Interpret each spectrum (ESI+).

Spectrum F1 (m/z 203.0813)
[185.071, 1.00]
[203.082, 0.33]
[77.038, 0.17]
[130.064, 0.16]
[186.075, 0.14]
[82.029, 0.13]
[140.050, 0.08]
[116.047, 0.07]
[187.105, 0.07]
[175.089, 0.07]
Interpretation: [M+H]+ of C11H10N2O2, probably Vasicinone, O=c1c2ccccc2nc2n1CCC2O. Likely class: Diazanaphthalenes. A better scan would help confirm this. (p = 0.81). Eluted at 11.6 min.
Ranked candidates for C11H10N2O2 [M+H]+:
Vasicinone, O=c1c2ccccc2nc2n1CCC2O 0.81
none of these 0.19
Assigned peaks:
77.038 = C6H5+ phenyl
82.029 = C4H4NO+
130.064 = C9H8N+ (loss of C2H3NO2)
140.050 = C10H6N+ (loss of CH5NO2)
185.071 = C11H9N2O+ (loss of H2O)
203.082 = C11H11N2O2+ (precursor)

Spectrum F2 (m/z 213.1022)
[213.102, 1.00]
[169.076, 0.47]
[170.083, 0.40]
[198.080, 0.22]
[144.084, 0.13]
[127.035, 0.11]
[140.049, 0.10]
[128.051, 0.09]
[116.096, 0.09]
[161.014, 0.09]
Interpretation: Composition C13H13N2O+; not identified further. A better scan would help confirm this. Eluted at 11.6 min.

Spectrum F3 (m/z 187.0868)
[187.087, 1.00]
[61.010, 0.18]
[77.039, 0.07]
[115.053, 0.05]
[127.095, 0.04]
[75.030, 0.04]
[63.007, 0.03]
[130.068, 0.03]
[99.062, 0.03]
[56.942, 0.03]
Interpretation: Best ion formula, uncertain: C11H11N2O+. A better scan would help confirm this. Eluted at 11.7 min.

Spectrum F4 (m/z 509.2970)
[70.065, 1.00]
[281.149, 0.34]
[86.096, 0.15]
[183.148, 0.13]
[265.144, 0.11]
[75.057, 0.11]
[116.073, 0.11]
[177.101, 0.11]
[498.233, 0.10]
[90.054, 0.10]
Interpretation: Likely formula C25H40N4O7 ([M+H]+, ion C25H41N4O7+). A better scan would help confirm this. (p = 0.86). Eluted at 11.6 min.
Assigned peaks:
70.065 = C4H8N+
86.096 = C5H12N+
90.054 = C3H8NO2+

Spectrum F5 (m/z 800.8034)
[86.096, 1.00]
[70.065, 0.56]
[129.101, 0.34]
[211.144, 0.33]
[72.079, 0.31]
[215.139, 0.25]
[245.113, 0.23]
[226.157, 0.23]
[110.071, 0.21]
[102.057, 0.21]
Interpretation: Low-mass fragments fit 110.071 C5H8N3+, 70.065 C4H8N+. Formula: undetermined. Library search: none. Eluted at 11.6 min.

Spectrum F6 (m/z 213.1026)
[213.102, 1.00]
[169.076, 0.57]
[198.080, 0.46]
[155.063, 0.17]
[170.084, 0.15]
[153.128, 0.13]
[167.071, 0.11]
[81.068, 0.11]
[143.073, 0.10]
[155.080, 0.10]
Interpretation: Likely formula C13H12N2O ([M+H]+, ion C13H13N2O+). A better scan would help confirm this. (p = 0.82). Eluted at 11.7 min.
Ranked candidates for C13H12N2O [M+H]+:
Harmine, COc1ccc2c(c1)[nH]c1c(C)nccc12 0.23
6-Methoxyharman, COc1ccc2[nH]c3c(C)nccc3c2c1 0.14
7-methoxy-1-methyl-2H-pyrido[3,4-b]indole, COc1ccc2c3cc[nH]c(C)c-3nc2c1 0.07
none of these 0.56
Assigned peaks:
143.073 = C10H9N+•
169.076 = C11H9N2+ (loss of C2H4O)
170.084 = C11H10N2+•
198.080 = C12H10N2O+•
213.102 = C13H13N2O+ (precursor)

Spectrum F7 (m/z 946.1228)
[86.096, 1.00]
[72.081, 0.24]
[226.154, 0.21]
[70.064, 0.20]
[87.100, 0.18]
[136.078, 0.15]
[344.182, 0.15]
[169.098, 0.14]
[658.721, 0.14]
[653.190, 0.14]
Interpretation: Low-mass fragments fit 72.081 C4H10N+. Formula: undetermined. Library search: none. Eluted at 11.7 min.

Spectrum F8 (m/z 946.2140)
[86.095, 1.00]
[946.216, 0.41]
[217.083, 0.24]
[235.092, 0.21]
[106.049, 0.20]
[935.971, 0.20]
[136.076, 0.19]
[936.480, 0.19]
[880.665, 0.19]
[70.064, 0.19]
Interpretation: Low-mass fragments fit 136.076 C8H10NO+. Formula: undetermined. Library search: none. Eluted at 11.7 min.

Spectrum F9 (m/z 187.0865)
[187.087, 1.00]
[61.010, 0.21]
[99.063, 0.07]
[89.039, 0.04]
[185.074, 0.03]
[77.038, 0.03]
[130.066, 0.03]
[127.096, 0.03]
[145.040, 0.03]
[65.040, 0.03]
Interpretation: Best ion formula, uncertain: C11H11N2O+. Eluted at 11.6 min.

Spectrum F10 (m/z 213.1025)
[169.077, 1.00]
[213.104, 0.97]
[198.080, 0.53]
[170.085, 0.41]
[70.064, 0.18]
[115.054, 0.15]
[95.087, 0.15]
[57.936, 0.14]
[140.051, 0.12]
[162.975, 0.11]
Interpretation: Likely formula C13H12N2O ([M+H]+, ion C13H13N2O+). A better scan would help confirm this. (p = 0.85). Eluted at 11.6 min.
Ranked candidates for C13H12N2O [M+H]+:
Harmine, COc1ccc2c(c1)[nH]c1c(C)nccc12 0.23
6-Methoxyharman, COc1ccc2[nH]c3c(C)nccc3c2c1 0.11
none of these 0.66
Assigned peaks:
70.064 = C4H8N+
115.054 = C9H7+ (loss of C4H6N2O)
140.051 = C10H6N+ (loss of C3H7NO)
169.077 = C11H9N2+ (loss of C2H4O)
198.080 = C12H10N2O+•
213.104 = C13H13N2O+ (precursor)

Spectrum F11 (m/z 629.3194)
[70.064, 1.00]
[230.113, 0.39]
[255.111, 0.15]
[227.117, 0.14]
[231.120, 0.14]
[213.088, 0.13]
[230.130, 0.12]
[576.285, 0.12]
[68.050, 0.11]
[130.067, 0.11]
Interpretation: Low-mass fragments fit 68.050 C4H6N+. Formula: undetermined. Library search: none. Eluted at 11.5 min.

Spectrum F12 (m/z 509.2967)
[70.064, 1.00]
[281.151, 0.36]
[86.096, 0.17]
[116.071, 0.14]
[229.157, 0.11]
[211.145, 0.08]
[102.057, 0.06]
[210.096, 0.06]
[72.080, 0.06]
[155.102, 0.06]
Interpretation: Likely formula C25H40N4O7 ([M+H]+, ion C25H41N4O7+). A better scan would help confirm this. (p = 0.82). Eluted at 11.5 min.
Assigned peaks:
70.064 = C4H8N+
86.096 = C5H12N+
116.071 = C5H10NO2+
211.145 = C11H19N2O2+
229.157 = C14H19N3+•

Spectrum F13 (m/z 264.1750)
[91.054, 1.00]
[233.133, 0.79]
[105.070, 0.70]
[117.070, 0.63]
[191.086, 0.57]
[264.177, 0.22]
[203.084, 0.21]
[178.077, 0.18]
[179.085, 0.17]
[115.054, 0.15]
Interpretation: [M+H]+ of C19H21N, probably Nortriptyline, CNCCC=C1c2ccccc2CCc2ccccc21. (p = 0.72). Eluted at 11.5 min.
Ranked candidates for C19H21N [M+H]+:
Nortriptyline, CNCCC=C1c2ccccc2CCc2ccccc21 0.72
none of these 0.28
Assigned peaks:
91.054 = C7H7+ benzyl/tropylium
105.070 = C8H9+
115.054 = C9H7+
117.070 = C9H9+
178.077 = C14H10+•
179.085 = C14H11+ (loss of C5H11N)
191.086 = C15H11+ (loss of C4H11N)
233.133 = C18H17+ (loss of CH5N)
264.177 = C19H22N+ (precursor)

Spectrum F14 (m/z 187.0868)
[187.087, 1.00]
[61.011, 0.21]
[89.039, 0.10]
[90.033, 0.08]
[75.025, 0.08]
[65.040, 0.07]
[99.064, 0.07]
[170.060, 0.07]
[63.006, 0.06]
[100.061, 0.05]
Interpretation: Best ion formula, uncertain: C11H11N2O+. Eluted at 11.5 min.

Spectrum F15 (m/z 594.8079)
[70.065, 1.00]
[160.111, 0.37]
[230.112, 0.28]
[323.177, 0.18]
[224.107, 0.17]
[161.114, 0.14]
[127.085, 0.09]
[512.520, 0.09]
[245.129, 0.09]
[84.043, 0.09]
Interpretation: Low-mass fragments fit 70.065 C4H8N+. Formula: undetermined. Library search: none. Eluted at 11.5 min.

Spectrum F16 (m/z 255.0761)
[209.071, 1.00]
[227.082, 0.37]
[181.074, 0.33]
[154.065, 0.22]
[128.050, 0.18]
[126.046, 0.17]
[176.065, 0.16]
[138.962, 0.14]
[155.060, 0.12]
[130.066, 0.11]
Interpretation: Likely formula C14H10N2O3 ([M+H]+, ion C14H11N2O3+). (p = 0.88). Eluted at 11.7 min.
Assigned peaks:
126.046 = C10H6+•
128.050 = C9H6N+
154.065 = C11H8N+
155.060 = C10H7N2+
209.071 = C13H9N2O+ (loss of CH2O2)
227.082 = C13H11N2O2+ (loss of CO)

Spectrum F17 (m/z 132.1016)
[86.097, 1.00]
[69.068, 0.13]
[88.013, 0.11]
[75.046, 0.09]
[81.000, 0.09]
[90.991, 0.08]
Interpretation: Likely Isoleucine, CCC(C)C(N)C(=O)O or a close isomer (C6H13NO2, [M+H]+). Likely class: Carboxylic acids and derivatives. A better scan would help confirm this. (p = 0.74). Eluted at 11.7 min.
Ranked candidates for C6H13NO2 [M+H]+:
Isoleucine, CCC(C)C(N)C(=O)O 0.74
none of these 0.26
Assigned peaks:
86.097 = C5H12N+ (loss of CH2O2)

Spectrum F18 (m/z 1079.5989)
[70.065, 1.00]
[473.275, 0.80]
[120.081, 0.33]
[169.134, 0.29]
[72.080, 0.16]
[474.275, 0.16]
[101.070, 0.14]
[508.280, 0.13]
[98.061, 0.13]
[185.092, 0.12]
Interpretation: Low-mass fragments fit 169.134 C9H17N2O+, 120.081 C8H10N+, 98.061 C5H8NO+, 70.065 C4H8N+. Formula: undetermined. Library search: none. Eluted at 11.6 min.

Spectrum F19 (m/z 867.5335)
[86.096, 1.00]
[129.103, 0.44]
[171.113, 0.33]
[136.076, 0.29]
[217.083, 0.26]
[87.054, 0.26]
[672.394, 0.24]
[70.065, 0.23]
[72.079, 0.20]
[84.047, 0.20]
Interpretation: Low-mass fragments fit 171.113 C8H15N2O2+, 136.076 C8H10NO+, 129.103 C6H13N2O+, 86.096 C5H12N+. Formula: undetermined. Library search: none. Eluted at 11.6 min.

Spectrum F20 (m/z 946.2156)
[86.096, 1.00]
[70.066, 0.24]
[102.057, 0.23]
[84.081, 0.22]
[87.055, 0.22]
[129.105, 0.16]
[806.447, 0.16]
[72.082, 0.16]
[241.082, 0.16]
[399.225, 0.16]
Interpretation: Low-mass fragments fit 87.055 C3H7N2O+, 86.096 C5H12N+, 84.081 C5H10N+. Formula: undetermined. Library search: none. Eluted at 11.6 min.

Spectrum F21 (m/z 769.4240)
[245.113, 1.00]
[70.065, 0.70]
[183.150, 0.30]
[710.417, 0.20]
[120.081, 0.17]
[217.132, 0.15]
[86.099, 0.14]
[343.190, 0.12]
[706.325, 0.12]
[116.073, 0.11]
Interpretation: Best ion formula, uncertain: C38H57N8O9+. (p = 0.58). Eluted at 11.5 min.
Ranked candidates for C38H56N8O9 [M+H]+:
CCC(C)C1NC(=O)C2CCCN2C(=O)C(C(C)C)NC(=O)C(C)NC(=O)CNC(=O)C2CCCN2C(=O)C(C)NC(=O)C(Cc2ccc(O)cc2)NC1=O 0.13
none of these 0.87
Assigned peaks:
70.065 = C4H8N+
120.081 = C8H10N+
183.150 = C10H19N2O+
245.113 = C10H17N2O5+
343.190 = C21H27O4+

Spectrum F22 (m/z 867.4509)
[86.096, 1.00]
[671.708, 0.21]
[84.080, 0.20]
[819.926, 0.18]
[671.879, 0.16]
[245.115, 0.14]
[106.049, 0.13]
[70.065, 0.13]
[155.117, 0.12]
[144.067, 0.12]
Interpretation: Low-mass fragments fit 86.096 C5H12N+, 70.065 C4H8N+. Formula: undetermined. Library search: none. Eluted at 11.5 min.

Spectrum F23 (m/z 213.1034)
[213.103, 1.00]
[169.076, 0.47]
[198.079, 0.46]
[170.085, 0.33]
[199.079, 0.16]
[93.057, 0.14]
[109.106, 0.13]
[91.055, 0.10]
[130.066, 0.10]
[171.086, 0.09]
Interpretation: Low-mass fragments fit 130.066 C9H8N+, 91.055 C7H7+. Formula: undetermined. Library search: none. Eluted at 11.7 min.

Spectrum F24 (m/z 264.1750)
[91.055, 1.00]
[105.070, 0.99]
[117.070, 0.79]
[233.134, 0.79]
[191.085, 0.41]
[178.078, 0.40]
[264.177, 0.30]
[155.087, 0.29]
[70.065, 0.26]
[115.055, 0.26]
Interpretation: [M+H]+ of C19H21N, probably Nortriptyline, CNCCC=C1c2ccccc2CCc2ccccc21. Likely class: Dibenzocycloheptenes. (p = 0.71). Eluted at 11.5 min.
Ranked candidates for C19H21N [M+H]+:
Nortriptyline, CNCCC=C1c2ccccc2CCc2ccccc21 0.71
none of these 0.29
Assigned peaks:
70.065 = C4H8N+
91.055 = C7H7+ benzyl/tropylium
105.070 = C8H9+
115.055 = C9H7+
117.070 = C9H9+
155.087 = C12H11+
178.078 = C14H10+•
191.085 = C15H11+ (loss of C4H11N)
233.134 = C18H17+ (loss of CH5N)
264.177 = C19H22N+ (precursor)

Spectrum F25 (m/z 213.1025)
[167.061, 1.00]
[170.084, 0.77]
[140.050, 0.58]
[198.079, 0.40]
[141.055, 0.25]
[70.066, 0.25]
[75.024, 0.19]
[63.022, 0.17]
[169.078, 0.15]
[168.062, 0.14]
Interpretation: Likely formula C13H12N2O ([M+H]+, ion C13H13N2O+). (p = 0.90). Eluted at 11.5 min.
Ranked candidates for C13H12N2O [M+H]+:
6-Methoxyharman, COc1ccc2[nH]c3c(C)nccc3c2c1 0.25
Harmine, COc1ccc2c(c1)[nH]c1c(C)nccc12 0.23
COc1ccc2nc3c(C)[nH]ccc-3c2c1 (in silico) 0.04
none of these 0.48
Assigned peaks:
70.066 = C4H8N+
140.050 = C10H6N+ (loss of C3H7NO)
167.061 = C11H7N2+ (loss of C2H6O)
170.084 = C11H10N2+•
198.079 = C12H10N2O+•

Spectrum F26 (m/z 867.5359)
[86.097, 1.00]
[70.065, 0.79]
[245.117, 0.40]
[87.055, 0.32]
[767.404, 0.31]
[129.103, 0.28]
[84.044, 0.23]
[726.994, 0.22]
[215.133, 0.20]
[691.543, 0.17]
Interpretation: Low-mass fragments fit 129.103 C6H13N2O+, 87.055 C3H7N2O+, 86.097 C5H12N+, 84.044 C4H6NO+, 70.065 C4H8N+. Formula: undetermined. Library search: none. Eluted at 11.5 min.

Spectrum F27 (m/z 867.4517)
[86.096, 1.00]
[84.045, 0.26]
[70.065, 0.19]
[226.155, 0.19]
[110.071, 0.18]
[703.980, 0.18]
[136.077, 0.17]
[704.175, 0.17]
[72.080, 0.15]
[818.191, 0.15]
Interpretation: Low-mass fragments fit 110.071 C5H8N3+, 84.045 C4H6NO+, 70.065 C4H8N+. Formula: undetermined. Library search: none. Eluted at 11.6 min.

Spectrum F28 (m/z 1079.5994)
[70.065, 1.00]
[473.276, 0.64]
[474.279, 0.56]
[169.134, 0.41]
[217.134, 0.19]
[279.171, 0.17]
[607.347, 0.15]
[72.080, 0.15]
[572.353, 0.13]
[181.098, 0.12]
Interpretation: Low-mass fragments fit 169.134 C9H17N2O+, 70.065 C4H8N+. Formula: undetermined. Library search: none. Eluted at 11.6 min.

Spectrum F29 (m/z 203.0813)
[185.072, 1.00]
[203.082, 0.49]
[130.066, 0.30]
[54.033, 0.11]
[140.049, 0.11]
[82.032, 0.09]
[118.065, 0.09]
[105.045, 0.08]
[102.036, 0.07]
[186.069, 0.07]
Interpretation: [M+H]+ of C11H10N2O2, probably Vasicinone, O=c1c2ccccc2nc2n1CCC2O. (p = 0.71). Eluted at 11.6 min.
Ranked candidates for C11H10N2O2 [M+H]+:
Vasicinone, O=c1c2ccccc2nc2n1CCC2O 0.71
none of these 0.29
Assigned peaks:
54.033 = C3H4N+
105.045 = C6H5N2+ (loss of C5H6O2)
118.065 = C8H8N+ (loss of C3H3NO2)
140.049 = C10H6N+ (loss of CH5NO2)
185.072 = C11H9N2O+ (loss of H2O)
203.082 = C11H11N2O2+ (precursor)

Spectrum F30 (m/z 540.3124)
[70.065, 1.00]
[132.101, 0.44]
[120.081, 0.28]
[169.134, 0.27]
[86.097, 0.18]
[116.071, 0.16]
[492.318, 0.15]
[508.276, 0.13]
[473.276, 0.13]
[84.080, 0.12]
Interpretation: Low-mass fragments fit 169.134 C9H17N2O+, 120.081 C8H10N+, 116.071 C5H10NO2+, 86.097 C5H12N+, 70.065 C4H8N+. Formula: undetermined. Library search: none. Eluted at 11.6 min.

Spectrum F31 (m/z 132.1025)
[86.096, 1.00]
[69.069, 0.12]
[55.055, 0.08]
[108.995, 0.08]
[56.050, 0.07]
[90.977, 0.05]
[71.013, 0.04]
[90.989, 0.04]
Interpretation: Likely Leucine, CC(C)CC(N)C(=O)O or a close isomer (C6H13NO2, [M+H]+). Likely class: Carboxylic acids and derivatives. (p = 0.75). Eluted at 11.6 min.
Ranked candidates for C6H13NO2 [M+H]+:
Leucine, CC(C)CC(N)C(=O)O 0.40
none of these 0.60
Assigned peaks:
55.055 = C4H7+ (loss of C2H7NO2)
56.050 = C3H6N+ (loss of C3H8O2)
69.069 = C5H9+ (loss of CH5NO2)
71.013 = C3H3O2+ (loss of C3H11N)
86.096 = C5H12N+ (loss of CH2O2)

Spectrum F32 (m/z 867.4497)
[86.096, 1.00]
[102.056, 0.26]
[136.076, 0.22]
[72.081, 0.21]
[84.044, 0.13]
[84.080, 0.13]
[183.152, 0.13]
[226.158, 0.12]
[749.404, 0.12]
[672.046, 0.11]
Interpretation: Low-mass fragments fit 136.076 C8H10NO+, 72.081 C4H10N+. Formula: undetermined. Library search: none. Eluted at 11.6 min.

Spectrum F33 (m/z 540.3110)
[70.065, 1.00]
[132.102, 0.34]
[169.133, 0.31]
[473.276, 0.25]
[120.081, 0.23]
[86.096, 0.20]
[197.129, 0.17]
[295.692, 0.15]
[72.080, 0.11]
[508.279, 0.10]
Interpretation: Low-mass fragments fit 132.102 C6H14NO2+, 120.081 C8H10N+, 72.080 C4H10N+, 70.065 C4H8N+. Formula: undetermined. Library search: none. Eluted at 11.6 min.

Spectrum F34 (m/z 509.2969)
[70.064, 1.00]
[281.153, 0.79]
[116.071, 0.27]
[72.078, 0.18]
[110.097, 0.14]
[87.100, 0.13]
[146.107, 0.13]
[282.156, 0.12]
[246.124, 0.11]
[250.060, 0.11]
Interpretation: Composition C25H41N4O7+; not identified further. A better scan would help confirm this. Eluted at 11.6 min.

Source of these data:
Source: Pseudomonas aeruginosa
MS platform: timsTOF Pro
Study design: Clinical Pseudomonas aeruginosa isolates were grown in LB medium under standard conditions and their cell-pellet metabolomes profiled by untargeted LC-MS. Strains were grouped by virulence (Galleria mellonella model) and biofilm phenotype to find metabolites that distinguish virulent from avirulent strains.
Strain: isolate CH2706
Method: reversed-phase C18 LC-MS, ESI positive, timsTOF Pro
Medium: LB medium
Time: grown to OD600 about 2
Material: bacterial cell pellet
Extract: methanol
Title: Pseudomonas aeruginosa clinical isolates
